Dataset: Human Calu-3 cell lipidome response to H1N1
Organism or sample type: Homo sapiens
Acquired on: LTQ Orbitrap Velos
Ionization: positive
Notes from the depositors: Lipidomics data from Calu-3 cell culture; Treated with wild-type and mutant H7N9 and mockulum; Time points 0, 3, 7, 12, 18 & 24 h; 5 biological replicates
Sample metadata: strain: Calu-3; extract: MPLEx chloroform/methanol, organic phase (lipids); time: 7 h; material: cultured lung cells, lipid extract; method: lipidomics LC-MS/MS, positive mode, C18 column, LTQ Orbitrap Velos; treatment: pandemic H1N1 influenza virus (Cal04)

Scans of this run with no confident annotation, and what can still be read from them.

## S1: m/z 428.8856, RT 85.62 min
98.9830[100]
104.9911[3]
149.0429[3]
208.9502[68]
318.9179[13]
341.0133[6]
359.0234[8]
Likely inorganic or metal-containing ion.

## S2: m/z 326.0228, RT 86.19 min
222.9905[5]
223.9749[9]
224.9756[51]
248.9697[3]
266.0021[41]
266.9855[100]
Likely inorganic or metal-containing ion.

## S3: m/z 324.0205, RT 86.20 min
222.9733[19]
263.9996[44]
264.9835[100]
Neutral losses: C2H4O2 to 263.9996. Formula candidates: C10H14NO7S2+, score 0.31; C13H11ClN3O3S+, score 0.08. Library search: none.

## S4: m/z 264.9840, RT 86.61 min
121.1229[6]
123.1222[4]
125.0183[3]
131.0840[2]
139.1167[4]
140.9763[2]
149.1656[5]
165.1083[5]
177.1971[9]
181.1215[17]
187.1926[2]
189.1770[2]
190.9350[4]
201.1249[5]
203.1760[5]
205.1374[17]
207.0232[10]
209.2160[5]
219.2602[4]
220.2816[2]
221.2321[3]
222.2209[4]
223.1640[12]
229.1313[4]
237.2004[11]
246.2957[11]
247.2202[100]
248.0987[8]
Likely inorganic or metal-containing ion. This scan alone may not settle the call.

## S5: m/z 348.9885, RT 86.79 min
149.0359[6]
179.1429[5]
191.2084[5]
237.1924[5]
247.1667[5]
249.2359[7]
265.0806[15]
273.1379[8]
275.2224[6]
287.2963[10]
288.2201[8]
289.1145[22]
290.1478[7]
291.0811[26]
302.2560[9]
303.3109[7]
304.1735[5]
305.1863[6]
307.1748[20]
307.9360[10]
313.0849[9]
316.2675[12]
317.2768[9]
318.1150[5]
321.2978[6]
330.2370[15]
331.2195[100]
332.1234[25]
Likely inorganic or metal-containing ion. This scan alone may not settle the call.

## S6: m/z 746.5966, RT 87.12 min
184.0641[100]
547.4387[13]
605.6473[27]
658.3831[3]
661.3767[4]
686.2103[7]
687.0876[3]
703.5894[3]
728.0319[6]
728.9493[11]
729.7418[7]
Formula candidates: C42H86NO5P2+, score 0.11. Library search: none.

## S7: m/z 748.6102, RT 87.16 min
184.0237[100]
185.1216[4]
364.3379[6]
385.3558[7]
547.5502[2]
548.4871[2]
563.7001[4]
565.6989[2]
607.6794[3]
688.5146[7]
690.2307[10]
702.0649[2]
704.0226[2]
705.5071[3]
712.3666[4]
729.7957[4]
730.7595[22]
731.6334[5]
Ion formula probably C45H82NO7+.
Assigned peaks: 184.0237 = C7H6NO5+

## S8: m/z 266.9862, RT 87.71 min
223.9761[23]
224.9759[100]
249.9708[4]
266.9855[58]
Likely inorganic or metal-containing ion.

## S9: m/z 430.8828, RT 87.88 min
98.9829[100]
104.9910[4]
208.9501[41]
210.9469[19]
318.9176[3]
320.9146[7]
Likely inorganic or metal-containing ion.

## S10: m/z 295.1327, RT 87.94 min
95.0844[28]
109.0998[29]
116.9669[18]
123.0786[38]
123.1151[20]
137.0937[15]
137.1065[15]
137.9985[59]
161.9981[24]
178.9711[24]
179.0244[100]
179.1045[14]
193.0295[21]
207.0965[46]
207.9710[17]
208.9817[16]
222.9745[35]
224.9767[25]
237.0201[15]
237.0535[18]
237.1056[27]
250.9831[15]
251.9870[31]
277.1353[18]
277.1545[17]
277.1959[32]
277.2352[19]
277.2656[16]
By mass alone: 137.1065 C8H13N2+. No formula scored well. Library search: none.

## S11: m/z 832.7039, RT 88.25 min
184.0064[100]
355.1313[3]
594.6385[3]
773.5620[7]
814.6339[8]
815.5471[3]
Ion formula probably C48H97NO7P+. The selected precursor is its M+2 isotope peak.

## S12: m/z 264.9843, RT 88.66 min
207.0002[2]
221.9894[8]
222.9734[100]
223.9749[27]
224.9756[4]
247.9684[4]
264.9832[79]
Likely inorganic or metal-containing ion.

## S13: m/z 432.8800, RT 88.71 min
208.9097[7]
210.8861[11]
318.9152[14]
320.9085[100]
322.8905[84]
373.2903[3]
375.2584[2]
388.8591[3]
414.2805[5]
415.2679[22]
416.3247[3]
Likely inorganic or metal-containing ion. This scan alone may not settle the call.

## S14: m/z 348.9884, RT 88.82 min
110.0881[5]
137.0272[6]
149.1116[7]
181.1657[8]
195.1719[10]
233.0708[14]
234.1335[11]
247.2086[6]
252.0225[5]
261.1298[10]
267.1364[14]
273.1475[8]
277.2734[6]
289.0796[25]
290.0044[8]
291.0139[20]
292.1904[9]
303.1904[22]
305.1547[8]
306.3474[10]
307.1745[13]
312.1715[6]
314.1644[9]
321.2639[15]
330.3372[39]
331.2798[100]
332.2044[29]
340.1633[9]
Likely inorganic or metal-containing ion. This scan alone may not settle the call.

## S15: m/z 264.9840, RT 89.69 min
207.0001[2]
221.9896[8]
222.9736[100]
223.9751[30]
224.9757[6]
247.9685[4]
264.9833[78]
Likely inorganic or metal-containing ion.

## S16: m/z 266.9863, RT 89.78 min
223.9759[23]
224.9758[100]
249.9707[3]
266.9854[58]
Likely inorganic or metal-containing ion.
